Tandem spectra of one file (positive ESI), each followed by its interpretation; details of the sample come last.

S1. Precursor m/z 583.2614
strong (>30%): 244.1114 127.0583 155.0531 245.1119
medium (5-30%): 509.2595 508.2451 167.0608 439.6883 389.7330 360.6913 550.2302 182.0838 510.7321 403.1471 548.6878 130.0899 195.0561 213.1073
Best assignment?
Mass differences fit C2H2O3 to 509.2595. tR 143 s.

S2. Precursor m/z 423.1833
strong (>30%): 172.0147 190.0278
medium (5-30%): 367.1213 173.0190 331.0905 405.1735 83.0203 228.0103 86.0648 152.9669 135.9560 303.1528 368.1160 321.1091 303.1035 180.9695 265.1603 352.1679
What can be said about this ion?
Mass differences fit H2O to 405.1735, C4H8 to 367.1213. tR 271 s.

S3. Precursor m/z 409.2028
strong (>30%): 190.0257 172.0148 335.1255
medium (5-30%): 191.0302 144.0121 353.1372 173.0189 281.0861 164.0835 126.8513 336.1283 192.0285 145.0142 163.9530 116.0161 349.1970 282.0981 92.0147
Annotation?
Low-mass fragments fit 145.0142 C5H5O5+. tR 276 s.

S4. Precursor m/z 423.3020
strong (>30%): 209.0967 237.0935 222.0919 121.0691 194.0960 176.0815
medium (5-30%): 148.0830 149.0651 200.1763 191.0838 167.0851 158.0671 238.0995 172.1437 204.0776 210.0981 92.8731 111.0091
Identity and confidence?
Low-mass fragments fit 172.1437 C8H18N3O+. tR 403 s.

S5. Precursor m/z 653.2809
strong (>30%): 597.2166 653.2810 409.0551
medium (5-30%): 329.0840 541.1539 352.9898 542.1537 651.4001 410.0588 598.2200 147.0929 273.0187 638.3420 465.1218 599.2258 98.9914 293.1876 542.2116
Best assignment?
Tentative composition C32H45O14+. Another ion of the same compound would help confirm this. tR 408 s.

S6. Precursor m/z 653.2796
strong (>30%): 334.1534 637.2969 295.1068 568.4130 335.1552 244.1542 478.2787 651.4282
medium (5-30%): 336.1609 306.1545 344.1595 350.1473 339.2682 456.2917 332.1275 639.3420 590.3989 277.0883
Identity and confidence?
Tentative composition C32H45O14+. Another ion of the same compound would help confirm this. Some main peaks are unassigned, so the spectrum may be mixed. tR 411 s.

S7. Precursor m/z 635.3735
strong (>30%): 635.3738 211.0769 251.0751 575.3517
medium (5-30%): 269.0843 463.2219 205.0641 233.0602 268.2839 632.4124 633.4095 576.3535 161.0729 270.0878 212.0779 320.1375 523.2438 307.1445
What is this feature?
Mass differences fit C2H4O2 to 575.3517. tR 413 s.

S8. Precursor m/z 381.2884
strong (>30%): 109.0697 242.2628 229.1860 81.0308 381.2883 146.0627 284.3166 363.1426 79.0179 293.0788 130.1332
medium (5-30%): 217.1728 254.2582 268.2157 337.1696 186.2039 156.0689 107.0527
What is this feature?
Low-mass fragments fit 130.1332 C6H16N3+, 79.0179 C5H3O+. tR 414 s.

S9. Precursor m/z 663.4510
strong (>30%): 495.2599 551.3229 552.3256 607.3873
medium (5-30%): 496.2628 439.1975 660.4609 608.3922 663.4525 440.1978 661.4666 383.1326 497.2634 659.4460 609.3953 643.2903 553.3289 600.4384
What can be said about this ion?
The ion is C42H64O4P+. This scan alone may not settle the call. Some main peaks are unassigned, so the spectrum may be mixed. tR 430 s.

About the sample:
Organism or sample type: Homo sapiens
Mass spectrometer: maXis
Material: sputum
Method: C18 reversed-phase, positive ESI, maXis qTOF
Study: Cross Sectional CF Sputum Samples
Repository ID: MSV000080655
